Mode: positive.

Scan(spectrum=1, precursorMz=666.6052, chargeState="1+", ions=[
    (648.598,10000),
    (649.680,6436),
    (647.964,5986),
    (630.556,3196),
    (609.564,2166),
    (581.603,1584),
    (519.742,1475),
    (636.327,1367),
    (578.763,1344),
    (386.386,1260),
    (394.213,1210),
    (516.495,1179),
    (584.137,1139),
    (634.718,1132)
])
Ion formula probably C41H80NO5+. This scan alone may not settle the call. Much of the strong signal is not assigned to this ion. tR 96.4 min. Energy setting: 35.

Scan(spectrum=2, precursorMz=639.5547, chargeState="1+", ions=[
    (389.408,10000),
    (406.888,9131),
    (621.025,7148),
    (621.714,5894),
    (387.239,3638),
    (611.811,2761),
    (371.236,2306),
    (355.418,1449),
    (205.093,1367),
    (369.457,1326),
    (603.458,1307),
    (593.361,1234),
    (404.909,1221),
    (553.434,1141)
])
Ion formula probably C39H75O6+. This scan alone may not settle the call. Much of the strong signal is not assigned to this ion. tR 96.4 min. Energy setting: 35.

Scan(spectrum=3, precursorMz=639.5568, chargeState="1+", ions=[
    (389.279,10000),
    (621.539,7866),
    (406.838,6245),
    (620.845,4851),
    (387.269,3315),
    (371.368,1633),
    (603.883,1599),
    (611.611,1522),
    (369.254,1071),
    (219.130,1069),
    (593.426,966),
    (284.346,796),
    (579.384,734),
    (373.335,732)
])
Ion formula probably C39H75O6+. This scan alone may not settle the call. Much of the strong signal is not assigned to this ion. tR 96.5 min. Energy setting: 35.

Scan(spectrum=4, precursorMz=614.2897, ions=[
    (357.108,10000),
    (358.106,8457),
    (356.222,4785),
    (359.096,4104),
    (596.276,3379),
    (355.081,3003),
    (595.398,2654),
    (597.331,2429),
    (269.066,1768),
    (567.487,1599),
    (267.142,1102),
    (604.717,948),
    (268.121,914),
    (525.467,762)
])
Formula candidates: C32H44N3O7S+ 0.19. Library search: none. tR 96.5 min. Energy setting: 35.

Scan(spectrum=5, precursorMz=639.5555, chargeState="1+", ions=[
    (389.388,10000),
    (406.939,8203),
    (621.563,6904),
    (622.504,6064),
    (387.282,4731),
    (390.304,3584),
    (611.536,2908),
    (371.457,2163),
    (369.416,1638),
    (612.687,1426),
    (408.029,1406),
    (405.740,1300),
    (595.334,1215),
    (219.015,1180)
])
Ion formula probably C39H75O6+. This scan alone may not settle the call. Much of the strong signal is not assigned to this ion. tR 96.6 min. Energy setting: 35.

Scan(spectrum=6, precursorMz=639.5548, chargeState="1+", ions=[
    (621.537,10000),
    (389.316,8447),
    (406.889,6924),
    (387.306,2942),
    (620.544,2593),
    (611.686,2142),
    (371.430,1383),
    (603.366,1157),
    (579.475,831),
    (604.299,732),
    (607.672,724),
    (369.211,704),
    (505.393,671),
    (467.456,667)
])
Ion formula probably C39H75O6+. This scan alone may not settle the call. Much of the strong signal is not assigned to this ion. tR 96.9 min. Energy setting: 35.

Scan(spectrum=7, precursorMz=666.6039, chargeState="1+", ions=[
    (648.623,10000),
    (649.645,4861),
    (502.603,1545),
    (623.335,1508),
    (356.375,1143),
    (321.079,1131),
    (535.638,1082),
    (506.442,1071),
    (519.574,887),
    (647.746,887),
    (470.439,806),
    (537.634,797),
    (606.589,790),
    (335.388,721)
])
Likely inorganic or metal-containing ion. Estimated probability 0.65. tR 96.9 min. Energy setting: 35.

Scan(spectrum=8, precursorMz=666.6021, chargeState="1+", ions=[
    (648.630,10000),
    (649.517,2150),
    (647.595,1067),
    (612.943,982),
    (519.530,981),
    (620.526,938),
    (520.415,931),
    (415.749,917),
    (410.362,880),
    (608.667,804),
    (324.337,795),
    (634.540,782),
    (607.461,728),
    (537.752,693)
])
Ion formula probably C41H80NO5+. This scan alone may not settle the call. Much of the strong signal is not assigned to this ion. tR 97.0 min. Energy setting: 35.

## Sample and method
Listed for the study as a whole: Petroselinum crispum, blank sample
MS platform: LTQ-FT (Thermo Fisher Scientific)
This injection: cultivar: Paramount; tissue: root; treatment: cultivation shelf grown, 34S labeled; organism: Petroselinum crispum
Study: LC-MS analysis of parsley
Repository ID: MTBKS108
